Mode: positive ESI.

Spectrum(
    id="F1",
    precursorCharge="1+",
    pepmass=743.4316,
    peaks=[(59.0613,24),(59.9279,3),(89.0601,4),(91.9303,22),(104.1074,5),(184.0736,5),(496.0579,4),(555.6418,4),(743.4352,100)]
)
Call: Ion formula C37H68KO12+; adduct and structure open. Another ion of the same compound would help confirm this. Elutes at 3.1 min.

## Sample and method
Source: Homo sapiens
Mass spectrometer: Q-Exactive
Preparation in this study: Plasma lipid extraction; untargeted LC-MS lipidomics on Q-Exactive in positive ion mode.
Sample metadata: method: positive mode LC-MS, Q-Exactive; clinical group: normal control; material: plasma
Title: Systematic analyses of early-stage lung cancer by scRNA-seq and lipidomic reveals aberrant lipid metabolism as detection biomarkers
